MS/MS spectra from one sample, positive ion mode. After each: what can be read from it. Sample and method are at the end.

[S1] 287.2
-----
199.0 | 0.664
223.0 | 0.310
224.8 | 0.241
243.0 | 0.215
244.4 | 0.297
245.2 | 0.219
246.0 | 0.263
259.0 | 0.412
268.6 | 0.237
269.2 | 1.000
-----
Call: Tentative composition C16H31O4+. This spectrum alone may not be enough to confirm it. RT = 548 s CE 35.

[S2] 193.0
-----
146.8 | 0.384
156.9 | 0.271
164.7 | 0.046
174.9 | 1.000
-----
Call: Tentative composition C6H9O7+. This spectrum alone may not be enough to confirm it. RT = 974 s CE 35.

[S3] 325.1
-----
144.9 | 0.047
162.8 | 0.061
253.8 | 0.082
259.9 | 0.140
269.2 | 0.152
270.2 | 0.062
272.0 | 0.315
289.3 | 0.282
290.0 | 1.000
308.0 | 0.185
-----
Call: Tentative composition C12H21O10+. This spectrum alone may not be enough to confirm it. RT = 765 s CE 35.

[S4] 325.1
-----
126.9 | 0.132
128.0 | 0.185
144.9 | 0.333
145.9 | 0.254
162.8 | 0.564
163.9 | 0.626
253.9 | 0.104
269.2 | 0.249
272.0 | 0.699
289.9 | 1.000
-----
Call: Tentative composition C12H21O10+. This spectrum alone may not be enough to confirm it. RT = 735 s CE 35.

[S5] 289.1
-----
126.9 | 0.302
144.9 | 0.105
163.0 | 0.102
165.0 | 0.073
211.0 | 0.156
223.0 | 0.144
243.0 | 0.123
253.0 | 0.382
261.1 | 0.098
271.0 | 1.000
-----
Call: Tentative composition C12H17O8+. This spectrum alone may not be enough to confirm it. RT = 743 s CE 35.

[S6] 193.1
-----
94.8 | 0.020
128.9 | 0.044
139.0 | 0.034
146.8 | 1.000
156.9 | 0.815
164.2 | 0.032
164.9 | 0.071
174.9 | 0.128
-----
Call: Tentative composition C7H13O6+. This spectrum alone may not be enough to confirm it. RT = 804 s CE 35.

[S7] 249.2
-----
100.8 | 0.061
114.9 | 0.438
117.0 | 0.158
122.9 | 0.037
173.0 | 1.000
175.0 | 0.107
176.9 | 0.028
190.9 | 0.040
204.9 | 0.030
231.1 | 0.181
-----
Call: Tentative composition C13H29O4+. This spectrum alone may not be enough to confirm it. RT = 544 s CE 35.

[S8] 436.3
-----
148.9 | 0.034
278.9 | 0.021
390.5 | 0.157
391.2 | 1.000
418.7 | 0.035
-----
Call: Tentative composition C26H46NO4+. This spectrum alone may not be enough to confirm it. RT = 495 s CE 35.

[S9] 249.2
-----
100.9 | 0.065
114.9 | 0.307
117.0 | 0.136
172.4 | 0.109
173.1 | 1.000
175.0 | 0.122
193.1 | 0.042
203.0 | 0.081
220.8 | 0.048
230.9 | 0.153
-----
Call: Tentative composition C13H29O4+. This spectrum alone may not be enough to confirm it. RT = 488 s CE 35.

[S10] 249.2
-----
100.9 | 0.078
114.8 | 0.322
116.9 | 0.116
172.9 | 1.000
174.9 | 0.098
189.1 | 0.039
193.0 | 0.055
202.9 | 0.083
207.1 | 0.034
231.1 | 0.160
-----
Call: Tentative composition C13H29O4+. This spectrum alone may not be enough to confirm it. RT = 492 s CE 35.

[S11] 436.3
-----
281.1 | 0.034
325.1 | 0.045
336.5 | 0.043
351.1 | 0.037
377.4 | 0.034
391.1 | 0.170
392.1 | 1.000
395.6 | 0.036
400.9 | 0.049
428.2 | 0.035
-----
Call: Tentative composition C26H46NO4+. This spectrum alone may not be enough to confirm it. RT = 492 s CE 35.

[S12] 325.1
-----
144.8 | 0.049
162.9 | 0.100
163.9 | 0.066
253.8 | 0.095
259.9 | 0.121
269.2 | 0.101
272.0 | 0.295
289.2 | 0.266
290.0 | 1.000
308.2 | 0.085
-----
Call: Tentative composition C12H21O10+. This spectrum alone may not be enough to confirm it. RT = 760 s CE 35.

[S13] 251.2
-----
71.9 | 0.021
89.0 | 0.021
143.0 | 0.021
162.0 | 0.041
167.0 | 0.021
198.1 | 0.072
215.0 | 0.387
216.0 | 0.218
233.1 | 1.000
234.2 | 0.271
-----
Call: Tentative composition C10H23N2O5+. This spectrum alone may not be enough to confirm it. RT = 608 s CE 35.

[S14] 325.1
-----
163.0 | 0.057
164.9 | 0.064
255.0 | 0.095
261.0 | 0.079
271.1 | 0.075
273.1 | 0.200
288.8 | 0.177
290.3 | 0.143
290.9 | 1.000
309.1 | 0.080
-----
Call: Tentative composition C12H21O10+. This spectrum alone may not be enough to confirm it. RT = 744 s CE 35.

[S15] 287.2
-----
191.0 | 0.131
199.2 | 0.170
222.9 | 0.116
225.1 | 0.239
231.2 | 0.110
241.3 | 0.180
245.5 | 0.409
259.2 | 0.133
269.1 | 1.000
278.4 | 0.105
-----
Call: Tentative composition C16H31O4+. This spectrum alone may not be enough to confirm it. RT = 520 s CE 35.

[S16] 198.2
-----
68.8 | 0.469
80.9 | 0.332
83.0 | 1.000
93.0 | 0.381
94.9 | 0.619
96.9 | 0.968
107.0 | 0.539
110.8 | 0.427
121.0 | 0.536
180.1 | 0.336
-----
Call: Tentative composition C12H24NO+. This spectrum alone may not be enough to confirm it. RT = 482 s CE 35.

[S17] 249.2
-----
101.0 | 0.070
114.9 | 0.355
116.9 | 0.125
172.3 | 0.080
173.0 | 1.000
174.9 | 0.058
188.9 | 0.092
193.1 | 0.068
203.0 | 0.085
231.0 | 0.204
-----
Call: Tentative composition C13H29O4+. This spectrum alone may not be enough to confirm it. RT = 547 s CE 35.

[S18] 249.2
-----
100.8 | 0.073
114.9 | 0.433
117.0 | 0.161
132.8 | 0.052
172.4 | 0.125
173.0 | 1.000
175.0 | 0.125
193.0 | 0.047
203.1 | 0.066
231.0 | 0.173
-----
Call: Tentative composition C13H29O4+. This spectrum alone may not be enough to confirm it. RT = 469 s CE 35.

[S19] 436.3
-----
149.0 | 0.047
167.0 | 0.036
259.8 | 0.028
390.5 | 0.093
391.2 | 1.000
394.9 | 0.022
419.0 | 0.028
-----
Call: Tentative composition C26H46NO4+. This spectrum alone may not be enough to confirm it. RT = 468 s CE 35.

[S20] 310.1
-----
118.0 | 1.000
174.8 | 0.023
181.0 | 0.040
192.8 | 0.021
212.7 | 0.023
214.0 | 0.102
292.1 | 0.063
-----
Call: Tentative composition C11H20NO9+. This spectrum alone may not be enough to confirm it. RT = 909 s CE 35.

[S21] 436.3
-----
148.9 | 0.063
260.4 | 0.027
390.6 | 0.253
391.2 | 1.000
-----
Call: Tentative composition C26H46NO4+. This spectrum alone may not be enough to confirm it. RT = 471 s CE 35.

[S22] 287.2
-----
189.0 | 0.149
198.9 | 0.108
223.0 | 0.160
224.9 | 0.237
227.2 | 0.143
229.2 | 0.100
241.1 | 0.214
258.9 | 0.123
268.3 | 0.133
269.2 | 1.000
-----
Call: Tentative composition C16H31O4+. This spectrum alone may not be enough to confirm it. RT = 516 s CE 35.

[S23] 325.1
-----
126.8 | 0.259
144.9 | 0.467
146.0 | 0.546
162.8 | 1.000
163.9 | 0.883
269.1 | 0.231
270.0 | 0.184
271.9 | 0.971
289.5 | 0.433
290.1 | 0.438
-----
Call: Tentative composition C12H21O10+. This spectrum alone may not be enough to confirm it. RT = 733 s CE 35.

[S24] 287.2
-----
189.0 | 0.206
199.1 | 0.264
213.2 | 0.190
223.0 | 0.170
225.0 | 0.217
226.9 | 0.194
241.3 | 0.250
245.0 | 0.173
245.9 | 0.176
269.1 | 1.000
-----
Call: Tentative composition C16H31O4+. This spectrum alone may not be enough to confirm it. RT = 445 s CE 35.

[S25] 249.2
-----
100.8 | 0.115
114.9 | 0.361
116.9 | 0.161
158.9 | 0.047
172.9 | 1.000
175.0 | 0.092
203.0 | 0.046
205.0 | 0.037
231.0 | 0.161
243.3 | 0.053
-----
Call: Tentative composition C13H29O4+. This spectrum alone may not be enough to confirm it. RT = 522 s CE 35.

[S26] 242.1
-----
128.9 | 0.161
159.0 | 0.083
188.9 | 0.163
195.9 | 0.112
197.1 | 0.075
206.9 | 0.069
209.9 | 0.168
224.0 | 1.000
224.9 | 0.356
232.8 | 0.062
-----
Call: Tentative composition C7H16NO8+. This spectrum alone may not be enough to confirm it. RT = 830 s CE 35.

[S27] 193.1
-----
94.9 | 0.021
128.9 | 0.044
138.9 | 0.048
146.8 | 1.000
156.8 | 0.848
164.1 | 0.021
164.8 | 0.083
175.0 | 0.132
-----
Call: Tentative composition C7H13O6+. This spectrum alone may not be enough to confirm it. RT = 801 s CE 35.

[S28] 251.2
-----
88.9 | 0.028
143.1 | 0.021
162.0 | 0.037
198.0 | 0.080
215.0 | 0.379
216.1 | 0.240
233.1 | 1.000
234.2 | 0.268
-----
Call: Tentative composition C10H23N2O5+. This spectrum alone may not be enough to confirm it. RT = 604 s CE 35.

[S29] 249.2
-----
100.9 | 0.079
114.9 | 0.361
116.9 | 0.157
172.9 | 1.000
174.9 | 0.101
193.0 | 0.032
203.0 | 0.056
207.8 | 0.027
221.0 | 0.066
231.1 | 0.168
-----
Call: Tentative composition C13H29O4+. This spectrum alone may not be enough to confirm it. RT = 464 s CE 35.

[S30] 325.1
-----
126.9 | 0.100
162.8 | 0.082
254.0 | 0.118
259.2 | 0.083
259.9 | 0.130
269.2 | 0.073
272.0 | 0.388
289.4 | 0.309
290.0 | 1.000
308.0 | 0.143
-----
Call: Tentative composition C12H21O10+. This spectrum alone may not be enough to confirm it. RT = 762 s CE 35.

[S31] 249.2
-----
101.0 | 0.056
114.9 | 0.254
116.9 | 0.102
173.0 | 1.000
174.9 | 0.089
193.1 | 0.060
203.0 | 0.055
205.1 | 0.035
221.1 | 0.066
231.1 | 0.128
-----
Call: Tentative composition C13H29O4+. This spectrum alone may not be enough to confirm it. RT = 516 s CE 35.

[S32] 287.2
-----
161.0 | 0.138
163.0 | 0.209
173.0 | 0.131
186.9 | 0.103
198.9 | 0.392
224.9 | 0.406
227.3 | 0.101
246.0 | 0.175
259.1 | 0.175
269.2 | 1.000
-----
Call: Tentative composition C16H31O4+. This spectrum alone may not be enough to confirm it. RT = 483 s CE 35.

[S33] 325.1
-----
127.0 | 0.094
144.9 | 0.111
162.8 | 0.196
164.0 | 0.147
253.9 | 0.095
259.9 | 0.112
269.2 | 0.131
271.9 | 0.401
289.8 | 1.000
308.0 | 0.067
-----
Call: Tentative composition C12H21O10+. This spectrum alone may not be enough to confirm it. RT = 737 s CE 35.

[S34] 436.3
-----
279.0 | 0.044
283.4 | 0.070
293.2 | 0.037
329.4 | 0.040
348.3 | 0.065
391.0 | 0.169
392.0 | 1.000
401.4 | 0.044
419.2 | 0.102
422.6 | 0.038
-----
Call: Tentative composition C26H46NO4+. This spectrum alone may not be enough to confirm it. RT = 500 s CE 35.

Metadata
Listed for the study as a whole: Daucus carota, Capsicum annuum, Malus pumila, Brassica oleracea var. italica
MS platform: LTQ-FT (Thermo Fisher Scientific)
This injection: isolate: KDRI2022_SE62_KP008; tissue: fruit; organism: Capsicum annuum
Title: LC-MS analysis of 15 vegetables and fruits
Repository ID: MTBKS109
